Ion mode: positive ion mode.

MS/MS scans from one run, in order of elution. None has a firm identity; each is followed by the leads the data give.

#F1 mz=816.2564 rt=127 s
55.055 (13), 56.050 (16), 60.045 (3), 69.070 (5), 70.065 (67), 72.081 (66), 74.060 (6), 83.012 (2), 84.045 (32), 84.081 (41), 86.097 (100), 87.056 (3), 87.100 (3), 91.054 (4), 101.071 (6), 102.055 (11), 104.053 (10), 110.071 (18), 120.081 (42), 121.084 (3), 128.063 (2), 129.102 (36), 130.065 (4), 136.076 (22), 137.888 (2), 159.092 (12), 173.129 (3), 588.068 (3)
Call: Formula: undetermined. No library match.

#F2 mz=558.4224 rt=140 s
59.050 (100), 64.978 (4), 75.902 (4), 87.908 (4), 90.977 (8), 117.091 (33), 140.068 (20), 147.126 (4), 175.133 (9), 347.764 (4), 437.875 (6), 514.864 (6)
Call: Likely PPG (9), CC(O)COC(C)COC(C)COC(C)COC(C)COC(C)COC(C)COC(C)COC(C)CO or a close isomer (C27H56O10, [M+NH4]+).
Peak assignments: 59.050 C3H7O+ | 117.091 C6H13O2+ | 175.133 C9H19O3+
Structure candidates for C27H56O10 [M+NH4]+, most likely first: PPG (9), CC(O)COC(C)COC(C)COC(C)COC(C)COC(C)COC(C)COC(C)COC(C)CO 0.47 | none of these 0.53

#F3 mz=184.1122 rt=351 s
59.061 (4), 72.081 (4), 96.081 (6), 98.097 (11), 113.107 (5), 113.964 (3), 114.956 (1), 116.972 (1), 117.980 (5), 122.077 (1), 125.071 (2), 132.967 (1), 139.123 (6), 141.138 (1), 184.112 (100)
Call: Formula: undetermined. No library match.

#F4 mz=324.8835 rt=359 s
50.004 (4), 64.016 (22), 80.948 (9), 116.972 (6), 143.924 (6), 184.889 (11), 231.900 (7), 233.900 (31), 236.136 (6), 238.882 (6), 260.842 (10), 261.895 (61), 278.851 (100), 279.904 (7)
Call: Likely inorganic or metal-containing ion.

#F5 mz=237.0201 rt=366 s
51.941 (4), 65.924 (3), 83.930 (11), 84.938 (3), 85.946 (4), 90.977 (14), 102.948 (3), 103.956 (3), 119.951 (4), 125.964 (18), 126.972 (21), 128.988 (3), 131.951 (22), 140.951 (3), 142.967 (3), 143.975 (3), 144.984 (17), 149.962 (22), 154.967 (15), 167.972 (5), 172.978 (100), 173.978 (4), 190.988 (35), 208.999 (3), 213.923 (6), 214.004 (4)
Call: Likely inorganic or metal-containing ion.

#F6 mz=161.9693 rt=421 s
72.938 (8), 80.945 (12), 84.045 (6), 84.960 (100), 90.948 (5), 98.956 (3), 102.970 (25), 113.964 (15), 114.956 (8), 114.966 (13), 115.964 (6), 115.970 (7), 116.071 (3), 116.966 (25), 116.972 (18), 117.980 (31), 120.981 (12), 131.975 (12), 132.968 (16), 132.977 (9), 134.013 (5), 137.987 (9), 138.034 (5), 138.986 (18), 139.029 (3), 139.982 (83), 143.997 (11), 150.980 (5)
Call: Likely inorganic or metal-containing ion.
